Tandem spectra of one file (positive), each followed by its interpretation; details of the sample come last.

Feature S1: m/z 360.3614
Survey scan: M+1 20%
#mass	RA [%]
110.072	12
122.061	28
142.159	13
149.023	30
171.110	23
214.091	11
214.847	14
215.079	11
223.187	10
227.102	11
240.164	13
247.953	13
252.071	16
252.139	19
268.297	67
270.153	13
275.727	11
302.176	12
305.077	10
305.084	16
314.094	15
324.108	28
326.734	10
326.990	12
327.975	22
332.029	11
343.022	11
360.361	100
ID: Best ion formula, uncertain: C25H46N+. Some main peaks are unassigned, so the spectrum may be mixed. tR 581 s. Energy setting: 15.

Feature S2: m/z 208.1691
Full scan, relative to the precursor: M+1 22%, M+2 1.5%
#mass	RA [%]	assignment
108.081	4	C7H10N+ loss of C6H12O
118.040	3
122.096	7	C8H12N+ loss of C5H10O
135.095	3
138.090	3
146.086	2
148.075	8
148.114	4
150.043	4
151.101	8
152.105	4
162.089	14
163.097	2
165.114	9
168.071	3
176.105	11
177.111	9
177.118	4
178.123	19	C11H16NO+ loss of C2H6
179.121	3
179.136	3
192.138	57	C12H18NO+ loss of CH4
193.136	6
193.146	40	C12H19NO+•
194.144	4
194.150	4
194.183	3
208.169	100	C13H22NO+ (precursor)
ID: Best ion formula, uncertain: C13H22NO+. This scan alone may not settle the call. (p = 0.80). tR 586 s. Energy setting: 15.

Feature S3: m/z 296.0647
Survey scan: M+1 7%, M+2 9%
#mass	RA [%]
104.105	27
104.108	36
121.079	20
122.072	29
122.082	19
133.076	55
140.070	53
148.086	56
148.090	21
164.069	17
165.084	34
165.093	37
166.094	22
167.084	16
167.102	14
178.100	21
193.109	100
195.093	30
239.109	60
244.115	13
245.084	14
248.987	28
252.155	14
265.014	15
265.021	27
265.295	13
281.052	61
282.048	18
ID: Best ion formula, uncertain: C8H20KNO6P+. Another ion of the same compound would help confirm this. Some main peaks are unassigned, so the spectrum may be mixed. tR 587 s. Energy setting: 15.

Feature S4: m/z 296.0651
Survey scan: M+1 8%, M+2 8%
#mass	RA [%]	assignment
100.896	7
104.107	100	C5H14NO+ loss of C3H6KO5P
117.003	6
121.076	17
122.074	11
122.082	8
126.060	6
133.079	6
148.087	9
160.113	6
160.856	6
166.093	5
166.100	9
178.098	14
185.032	6
193.108	25
194.092	12
194.164	5
211.128	6
235.128	6
239.116	9
248.987	15
249.986	6
252.192	10
265.018	8
268.985	7
275.024	7
281.052	8
ID: Tentatively Glycero-3-phosphocholine, C[N+](C)(C)CCOP(=O)([O-])OCC(O)CO or a related isomer (C8H20NO6P, [M+K]+). Another ion of the same compound would help confirm this. (p = 0.62). tR 600 s. Energy setting: 15.

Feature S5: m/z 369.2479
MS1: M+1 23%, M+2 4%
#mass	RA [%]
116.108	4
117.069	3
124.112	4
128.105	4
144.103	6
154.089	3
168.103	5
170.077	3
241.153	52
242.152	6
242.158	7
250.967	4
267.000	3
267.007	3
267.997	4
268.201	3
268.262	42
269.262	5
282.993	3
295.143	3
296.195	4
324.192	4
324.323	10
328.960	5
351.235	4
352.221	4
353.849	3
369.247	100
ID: By mass alone: 124.112 C8H14N+, 117.069 C9H9+. tR 601 s. Energy setting: 15.

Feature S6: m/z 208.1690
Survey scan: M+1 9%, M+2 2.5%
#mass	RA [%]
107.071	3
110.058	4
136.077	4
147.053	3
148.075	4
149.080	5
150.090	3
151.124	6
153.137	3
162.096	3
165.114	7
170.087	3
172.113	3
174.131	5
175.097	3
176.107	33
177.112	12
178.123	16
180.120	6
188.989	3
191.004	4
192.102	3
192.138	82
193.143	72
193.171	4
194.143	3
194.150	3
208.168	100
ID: Best ion formula, uncertain: C13H22NO+. This scan alone may not settle the call. tR 602 s. Energy setting: 15.

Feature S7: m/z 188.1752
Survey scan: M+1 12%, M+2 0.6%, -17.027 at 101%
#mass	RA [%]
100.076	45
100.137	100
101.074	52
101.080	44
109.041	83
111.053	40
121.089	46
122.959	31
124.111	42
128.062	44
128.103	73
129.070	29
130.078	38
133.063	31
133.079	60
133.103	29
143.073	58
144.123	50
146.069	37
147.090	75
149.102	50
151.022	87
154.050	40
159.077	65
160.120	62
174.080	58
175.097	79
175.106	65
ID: Best ion formula, uncertain: C9H22N3O+. Another ion of the same compound would help confirm this. Some main peaks are unassigned, so the spectrum may be mixed. tR 607 s. Energy setting: 15.

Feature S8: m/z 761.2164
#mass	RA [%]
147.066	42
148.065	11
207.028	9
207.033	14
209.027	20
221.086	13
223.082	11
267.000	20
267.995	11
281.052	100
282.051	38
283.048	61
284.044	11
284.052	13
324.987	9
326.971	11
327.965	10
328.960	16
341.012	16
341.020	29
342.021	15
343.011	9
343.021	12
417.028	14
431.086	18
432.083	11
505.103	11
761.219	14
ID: Likely siloxane background ion. This scan alone may not settle the call. (p = 0.93) The spectrum may be mixed. tR 610 s. Energy setting: 15.

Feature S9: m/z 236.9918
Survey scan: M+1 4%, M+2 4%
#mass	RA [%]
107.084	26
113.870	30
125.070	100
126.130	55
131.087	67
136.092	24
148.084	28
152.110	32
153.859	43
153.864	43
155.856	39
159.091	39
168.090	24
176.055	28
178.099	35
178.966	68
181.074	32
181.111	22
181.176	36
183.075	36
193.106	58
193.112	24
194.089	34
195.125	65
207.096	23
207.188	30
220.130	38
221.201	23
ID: No annotation. tR 615 s. Energy setting: 15.

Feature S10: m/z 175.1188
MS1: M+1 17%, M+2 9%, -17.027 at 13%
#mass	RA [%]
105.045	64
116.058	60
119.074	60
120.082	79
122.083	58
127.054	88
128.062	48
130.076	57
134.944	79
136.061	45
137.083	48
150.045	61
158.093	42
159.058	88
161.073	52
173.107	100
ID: Best ion formula, uncertain: C6H15N4O2+. This scan alone may not settle the call. Some main peaks are unassigned, so the spectrum may be mixed. tR 615 s. Energy setting: 15.

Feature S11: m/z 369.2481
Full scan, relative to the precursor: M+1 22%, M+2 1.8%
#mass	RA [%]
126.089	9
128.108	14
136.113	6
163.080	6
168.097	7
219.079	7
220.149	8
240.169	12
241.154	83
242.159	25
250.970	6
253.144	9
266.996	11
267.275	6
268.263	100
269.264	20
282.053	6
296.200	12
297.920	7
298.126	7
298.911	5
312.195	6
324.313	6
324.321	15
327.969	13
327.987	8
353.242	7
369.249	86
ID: Candidate ion formulas, none certain: C18H33N4O4+ (score 0.12, explains 36%). tR 619 s. Energy setting: 15.

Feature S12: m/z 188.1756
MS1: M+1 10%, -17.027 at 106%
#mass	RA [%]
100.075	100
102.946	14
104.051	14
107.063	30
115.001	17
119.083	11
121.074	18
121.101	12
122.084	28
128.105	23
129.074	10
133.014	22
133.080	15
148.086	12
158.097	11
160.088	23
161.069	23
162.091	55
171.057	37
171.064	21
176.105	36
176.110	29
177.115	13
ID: No annotation. tR 624 s. Energy setting: 15.

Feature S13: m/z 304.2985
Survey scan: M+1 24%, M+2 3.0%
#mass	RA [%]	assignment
112.112	8	C7H14N+ loss of C14H24
123.116	7	C9H15+ loss of C12H23N
130.050	8
146.062	6
173.081	5
173.118	7
176.068	5
176.109	8
186.092	7
195.143	5
212.237	100	C14H30N+ loss of C7H8
213.239	22
228.131	5
234.148	7
241.082	5
246.145	7
248.205	5
249.990	6
251.057	5
256.128	5
259.181	5
259.186	7
262.178	8
268.166	7
272.165	11
288.155	5
290.172	6
304.298	81	C21H38N+ (precursor)
ID: Tentatively Benzododecinium, CCCCCCCCCCCC[N+](C)(C)Cc1ccccc1 or a related isomer (C21H38N, [M]+). Likely class: Benzene and substituted derivatives. (p = 0.56). tR 626 s. Energy setting: 15.
Chance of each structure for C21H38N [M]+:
  Benzododecinium, CCCCCCCCCCCC[N+](C)(C)Cc1ccccc1, p=0.56
  other, p=0.44

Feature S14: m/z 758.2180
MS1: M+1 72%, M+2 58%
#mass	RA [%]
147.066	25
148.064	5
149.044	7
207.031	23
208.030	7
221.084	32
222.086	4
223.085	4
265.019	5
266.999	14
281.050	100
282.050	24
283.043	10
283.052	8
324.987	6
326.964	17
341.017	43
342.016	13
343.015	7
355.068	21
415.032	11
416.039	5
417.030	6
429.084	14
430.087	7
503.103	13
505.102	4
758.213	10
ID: By mass alone: 149.044 C5H9O5+, 147.066 C6H11O4+. tR 629 s. Energy setting: 15.

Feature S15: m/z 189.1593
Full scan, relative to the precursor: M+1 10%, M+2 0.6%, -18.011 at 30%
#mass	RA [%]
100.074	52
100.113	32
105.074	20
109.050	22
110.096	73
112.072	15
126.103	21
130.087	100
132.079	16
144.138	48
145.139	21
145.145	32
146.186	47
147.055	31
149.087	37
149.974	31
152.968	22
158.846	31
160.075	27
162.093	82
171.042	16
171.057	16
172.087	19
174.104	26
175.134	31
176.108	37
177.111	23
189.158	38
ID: Best ion formula, uncertain: C9H21N2O2+. Some main peaks are unassigned, so the spectrum may be mixed. tR 635 s. Energy setting: 15.

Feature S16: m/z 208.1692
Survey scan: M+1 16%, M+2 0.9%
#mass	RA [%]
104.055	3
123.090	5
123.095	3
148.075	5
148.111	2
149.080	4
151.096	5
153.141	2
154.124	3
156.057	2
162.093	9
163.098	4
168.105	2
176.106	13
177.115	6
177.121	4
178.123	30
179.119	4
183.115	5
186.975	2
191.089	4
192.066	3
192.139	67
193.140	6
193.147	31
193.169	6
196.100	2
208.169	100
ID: Best ion formula, uncertain: C13H22NO+. This scan alone may not settle the call. tR 639 s. Energy setting: 15.

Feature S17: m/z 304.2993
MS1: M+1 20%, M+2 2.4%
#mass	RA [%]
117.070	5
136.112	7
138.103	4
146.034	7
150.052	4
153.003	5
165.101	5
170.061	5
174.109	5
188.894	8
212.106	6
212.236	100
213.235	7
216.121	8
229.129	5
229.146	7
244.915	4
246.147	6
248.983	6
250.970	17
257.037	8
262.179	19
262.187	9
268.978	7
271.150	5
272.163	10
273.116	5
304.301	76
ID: The ion is C21H38N+. tR 641 s. Energy setting: 15.

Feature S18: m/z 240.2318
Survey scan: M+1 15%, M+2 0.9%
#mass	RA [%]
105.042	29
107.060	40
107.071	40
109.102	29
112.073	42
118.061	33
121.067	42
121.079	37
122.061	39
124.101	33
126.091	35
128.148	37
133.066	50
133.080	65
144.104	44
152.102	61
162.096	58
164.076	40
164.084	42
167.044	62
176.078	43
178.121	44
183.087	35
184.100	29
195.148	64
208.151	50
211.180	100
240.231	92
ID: By mass alone: 126.091 C7H12NO+, 109.102 C8H13+. tR 647 s. Energy setting: 15.

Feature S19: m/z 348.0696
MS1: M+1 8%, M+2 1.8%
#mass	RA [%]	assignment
119.034	6	C4H7O4+
119.038	2
127.055	2
136.061	100
137.060	8
181.090	2
196.168	3
219.120	4
290.105	3
317.162	2
ID: C10H15N5O7P+; most likely C10H14N5O7P as [M+H]+. No structure assigned. (p = 0.79). tR 648 s. Energy setting: 15.

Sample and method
Acquired on: Waters SYNAPT G2-S
